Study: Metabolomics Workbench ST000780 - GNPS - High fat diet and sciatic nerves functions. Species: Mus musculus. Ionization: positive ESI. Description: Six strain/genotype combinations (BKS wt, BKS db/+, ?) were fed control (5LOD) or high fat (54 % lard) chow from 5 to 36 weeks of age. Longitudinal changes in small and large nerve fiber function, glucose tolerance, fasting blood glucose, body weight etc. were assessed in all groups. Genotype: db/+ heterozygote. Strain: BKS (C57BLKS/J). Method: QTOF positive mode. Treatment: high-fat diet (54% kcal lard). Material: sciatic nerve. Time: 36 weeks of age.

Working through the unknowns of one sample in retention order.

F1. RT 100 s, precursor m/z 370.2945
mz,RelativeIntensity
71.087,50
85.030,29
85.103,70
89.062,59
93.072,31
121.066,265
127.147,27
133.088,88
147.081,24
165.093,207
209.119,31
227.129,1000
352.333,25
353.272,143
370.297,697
Ion C21H40NO4+, likely [M+NH4]+ of C21H36O4; structure open. A better scan would help confirm this.
Chance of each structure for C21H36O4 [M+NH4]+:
- CCCCCCC(C)(C)c1ccc(OCCOCCOCCO)cc1, p=26%
- none of these, p=74%
Annotated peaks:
- 121.066 = C8H9O+
- 227.129 = C12H19O4+
- 370.297 = precursor

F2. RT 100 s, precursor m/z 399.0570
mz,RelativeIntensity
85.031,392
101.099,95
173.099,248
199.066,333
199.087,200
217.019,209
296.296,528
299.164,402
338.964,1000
Reads as inorganic or metal-containing ion. A better scan would help confirm this.

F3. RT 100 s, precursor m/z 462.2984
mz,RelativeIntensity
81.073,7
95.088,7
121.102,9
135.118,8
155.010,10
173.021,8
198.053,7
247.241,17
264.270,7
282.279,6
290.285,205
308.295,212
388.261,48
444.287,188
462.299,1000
A weak lead: LPE O-18:3, C23H44NO6P, [M+H]+. Another ion of the same compound would help confirm this.
Annotated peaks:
- 121.102 = C9H13+
- 155.010 = C3H8O5P+
- 247.241 = C18H31+
- 290.285 = C20H36N+
- 308.295 = C20H38NO+
- 388.261 = C20H39NO4P+
- 444.287 = C23H43NO5P+
- 462.299 = precursor

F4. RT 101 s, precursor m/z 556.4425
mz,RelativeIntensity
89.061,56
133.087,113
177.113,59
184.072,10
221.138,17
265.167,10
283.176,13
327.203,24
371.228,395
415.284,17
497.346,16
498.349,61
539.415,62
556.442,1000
Likely Octaethylene glycol monododecyl ether, CCCCCCCCCCCCOCCOCCOCCOCCOCCOCCOCCOCCO or a close isomer (C28H58O9, [M+NH4]+). Likely class: Organooxygen compounds.
Chance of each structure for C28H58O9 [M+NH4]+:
- Octaethylene glycol monododecyl ether, CCCCCCCCCCCCOCCOCCOCCOCCOCCOCCOCCOCCO, p=71%
- none of these, p=29%
Annotated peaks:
- 89.061 = C4H9O2+
- 133.087 = C6H13O3+
- 177.113 = C8H17O4+
- 221.138 = C10H21O5+
- 327.203 = C14H31O8+
- 371.228 = C16H35O9+
- 539.415 = C28H59O9+
- 556.442 = precursor

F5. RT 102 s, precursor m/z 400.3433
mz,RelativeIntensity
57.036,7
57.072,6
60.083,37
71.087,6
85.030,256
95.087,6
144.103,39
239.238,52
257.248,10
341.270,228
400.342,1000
Tentative composition C23H46NO4+. A better scan would help confirm this.
Annotated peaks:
- 144.103 = C7H14NO2+
- 239.238 = C16H31O+
- 341.270 = C20H37O4+
- 400.342 = precursor

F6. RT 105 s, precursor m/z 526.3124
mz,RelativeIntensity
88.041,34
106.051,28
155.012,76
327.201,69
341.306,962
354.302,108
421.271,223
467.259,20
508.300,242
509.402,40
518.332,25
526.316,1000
A weak lead: LPS 18:0, C24H48NO9P, [M+H]+.
Annotated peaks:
- 155.012 = C3H8O5P+
- 341.306 = C21H41O3+
- 354.302 = C21H40NO3+
- 421.271 = C21H42O6P+
- 526.316 = precursor

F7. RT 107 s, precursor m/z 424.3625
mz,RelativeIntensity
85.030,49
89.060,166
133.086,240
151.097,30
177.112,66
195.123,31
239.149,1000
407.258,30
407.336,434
Likely Laureth-5, CCCCCCCCCCCCOCCOCCOCCOCCOCCO or a close isomer (C22H46O6, [M+NH4]+). Likely class: Organooxygen compounds.
Chance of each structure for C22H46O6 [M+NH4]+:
- Laureth-5, CCCCCCCCCCCCOCCOCCOCCOCCOCCO, p=78%
- CCCCCCCCCCC(C)OCCOCCOCCOCCOCCO, p=4%
- none of these, p=18%
Annotated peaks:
- 239.149 = C10H23O6+
- 407.336 = C22H47O6+

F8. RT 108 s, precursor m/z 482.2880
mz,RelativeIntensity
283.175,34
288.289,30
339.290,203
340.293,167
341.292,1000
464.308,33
Likely the lipid PE 17:0 (C22H44NO8P, [M+H]+). A better scan would help confirm this.
Annotated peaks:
- 339.290 = C21H39O3+

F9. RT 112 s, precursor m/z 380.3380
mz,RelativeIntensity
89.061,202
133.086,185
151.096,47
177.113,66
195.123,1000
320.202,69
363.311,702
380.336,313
Likely 3,6,9,12-Tetraoxatetracosan-1-ol, CCCCCCCCCCCCOCCOCCOCCOCCO or a close isomer (C20H42O5, [M+NH4]+).
Chance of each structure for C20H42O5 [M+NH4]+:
- 3,6,9,12-Tetraoxatetracosan-1-ol, CCCCCCCCCCCCOCCOCCOCCOCCO, p=79%
- 2-[2-[2-[2-(3-methylundecoxy)ethoxy]ethoxy]ethoxy]ethanol, CCCCCCCCC(C)CCOCCOCCOCCOCCO, p=4%
- none of these, p=17%
Annotated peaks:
- 151.096 = C6H15O4+
- 195.123 = C8H19O5+
- 363.311 = C20H43O5+
- 380.336 = precursor

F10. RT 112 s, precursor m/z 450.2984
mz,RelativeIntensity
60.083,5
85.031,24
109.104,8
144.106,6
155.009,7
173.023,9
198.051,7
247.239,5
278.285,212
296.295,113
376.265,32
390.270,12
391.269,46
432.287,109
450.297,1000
Tentative composition C22H45NO6P+.
Annotated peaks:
- 278.285 = C19H36N+
- 296.295 = C19H38NO+
- 432.287 = C22H43NO5P+
- 450.297 = precursor

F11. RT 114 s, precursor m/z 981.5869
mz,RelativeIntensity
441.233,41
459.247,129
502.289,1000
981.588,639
Tentative composition C46H92N2NaO14P2+.

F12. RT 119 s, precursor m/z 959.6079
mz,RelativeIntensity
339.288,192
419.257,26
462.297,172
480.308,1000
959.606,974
Tentative composition C46H93N2O14P2+.
Annotated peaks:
- 339.288 = C21H39O3+
- 462.297 = C23H45NO6P+
- 480.308 = C23H47NO7P+
- 959.606 = precursor

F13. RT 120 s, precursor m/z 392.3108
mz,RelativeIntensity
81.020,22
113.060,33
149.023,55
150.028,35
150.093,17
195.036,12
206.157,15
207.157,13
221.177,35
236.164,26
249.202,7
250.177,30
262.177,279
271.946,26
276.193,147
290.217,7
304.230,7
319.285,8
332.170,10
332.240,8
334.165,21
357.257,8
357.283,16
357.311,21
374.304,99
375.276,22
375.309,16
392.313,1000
Tentative formulas, best first: C19H42N3O5+ (68% of fragment height).

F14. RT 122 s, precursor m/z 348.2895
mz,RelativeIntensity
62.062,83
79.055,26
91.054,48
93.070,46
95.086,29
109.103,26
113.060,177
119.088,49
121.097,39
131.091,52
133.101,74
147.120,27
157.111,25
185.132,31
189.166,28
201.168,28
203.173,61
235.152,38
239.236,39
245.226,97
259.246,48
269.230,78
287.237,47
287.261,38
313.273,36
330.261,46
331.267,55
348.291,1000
Composition C22H38NO2+; not identified further.

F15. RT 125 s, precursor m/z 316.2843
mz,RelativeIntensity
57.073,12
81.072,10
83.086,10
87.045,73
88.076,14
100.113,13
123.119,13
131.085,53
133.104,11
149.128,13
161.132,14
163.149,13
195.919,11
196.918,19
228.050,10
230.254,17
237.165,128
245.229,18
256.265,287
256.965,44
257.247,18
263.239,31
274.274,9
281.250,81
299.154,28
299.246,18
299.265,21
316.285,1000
Ion C18H38NO3+, likely [M+H]+ of C18H37NO3; structure open.
Chance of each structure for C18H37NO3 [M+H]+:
- 2-[dodecyl(2-hydroxyethyl)amino]ethyl acetate, CCCCCCCCCCCCN(CCO)CCOC(C)=O, p=45%
- none of these, p=55%
Annotated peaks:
- 87.045 = C4H7O2+
- 88.076 = C4H10NO+
- 100.113 = C6H14N+
- 131.085 = C10H11+
- 161.132 = C12H17+
- 163.149 = C12H19+
- 256.265 = C16H34NO+
- 257.247 = C16H33O2+
- 263.239 = C18H31O+
- 281.250 = C18H33O2+
- 316.285 = precursor

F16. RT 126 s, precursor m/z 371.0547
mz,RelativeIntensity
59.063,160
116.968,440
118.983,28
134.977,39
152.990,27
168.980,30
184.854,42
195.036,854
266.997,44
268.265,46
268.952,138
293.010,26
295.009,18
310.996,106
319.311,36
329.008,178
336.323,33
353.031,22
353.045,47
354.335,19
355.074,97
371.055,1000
Reads as metal adduct ion.

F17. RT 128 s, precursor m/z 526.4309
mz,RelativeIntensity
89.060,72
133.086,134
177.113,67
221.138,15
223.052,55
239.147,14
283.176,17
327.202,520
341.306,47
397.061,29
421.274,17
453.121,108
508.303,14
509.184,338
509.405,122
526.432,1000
Ion C27H60NO8+, likely [M+NH4]+ of C27H56O8; structure open. Likely class: Organooxygen compounds.
Annotated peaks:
- 327.202 = C14H31O8+
- 509.405 = C27H57O8+
- 526.432 = precursor

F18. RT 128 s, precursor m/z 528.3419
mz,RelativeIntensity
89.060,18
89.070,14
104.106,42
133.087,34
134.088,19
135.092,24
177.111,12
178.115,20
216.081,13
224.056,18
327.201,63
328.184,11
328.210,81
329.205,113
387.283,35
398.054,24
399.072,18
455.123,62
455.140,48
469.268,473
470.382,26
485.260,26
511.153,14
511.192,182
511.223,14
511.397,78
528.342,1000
Tentative composition C26H52NNaO6P+.

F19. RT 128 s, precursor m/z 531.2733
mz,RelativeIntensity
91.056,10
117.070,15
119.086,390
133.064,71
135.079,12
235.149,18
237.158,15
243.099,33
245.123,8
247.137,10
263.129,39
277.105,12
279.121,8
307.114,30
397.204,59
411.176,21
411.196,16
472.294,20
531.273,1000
Tentative composition C33H39O6+. Another ion of the same compound would help confirm this.
Annotated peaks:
- 119.086 = C9H11+
- 133.064 = C9H9O+
- 235.149 = C18H19+
- 263.129 = C15H19O4+
- 397.204 = C24H29O5+
- 411.196 = C28H27O3+
- 531.273 = precursor
